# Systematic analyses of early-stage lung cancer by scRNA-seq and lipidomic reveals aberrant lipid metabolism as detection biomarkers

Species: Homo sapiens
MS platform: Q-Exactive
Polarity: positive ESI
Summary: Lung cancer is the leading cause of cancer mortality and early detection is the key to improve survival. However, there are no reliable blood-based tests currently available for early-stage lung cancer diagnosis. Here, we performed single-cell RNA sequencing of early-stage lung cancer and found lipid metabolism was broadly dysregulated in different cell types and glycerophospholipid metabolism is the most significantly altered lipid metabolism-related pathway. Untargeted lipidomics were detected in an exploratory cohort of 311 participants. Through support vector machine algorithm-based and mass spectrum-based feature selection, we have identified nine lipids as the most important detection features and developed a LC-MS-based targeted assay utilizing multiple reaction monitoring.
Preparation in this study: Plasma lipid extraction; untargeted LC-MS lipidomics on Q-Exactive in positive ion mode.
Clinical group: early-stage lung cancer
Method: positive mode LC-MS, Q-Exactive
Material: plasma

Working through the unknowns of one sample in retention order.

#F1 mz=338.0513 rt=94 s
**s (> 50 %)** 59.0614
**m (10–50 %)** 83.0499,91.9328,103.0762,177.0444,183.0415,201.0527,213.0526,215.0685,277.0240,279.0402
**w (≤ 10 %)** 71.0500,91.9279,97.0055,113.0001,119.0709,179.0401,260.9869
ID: Reads as metal adduct ion.

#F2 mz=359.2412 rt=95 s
**s (> 50 %)** 359.2411 [C17H36NaO6+ (precursor)]
**m (10–50 %)** 85.0292 [C4H5O2+],127.0395 [C6H7O3+],145.0499 [C6H9O4+],163.0605 [C6H11O5+]
**w (≤ 10 %)** 61.0292,69.0342 [C4H5O+],81.0342,91.0397 [C3H7O3+],97.0289 [C5H5O2+],99.0441,102.0921,103.0395,106.0657,109.0291 [C6H5O2+],205.7563,316.0355,325.1152
ID: C17H36NaO6+; most likely C17H36O6 as [M+Na]+. No structure assigned. Likely class: Organooxygen compounds. This ion alone may not settle the call.

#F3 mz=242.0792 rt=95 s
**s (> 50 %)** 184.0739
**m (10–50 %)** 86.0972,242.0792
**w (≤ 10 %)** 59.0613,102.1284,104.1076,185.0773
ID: By mass alone: 86.0972 C5H12N+. Formula candidates: C7H17NO6P+, score 0.49.
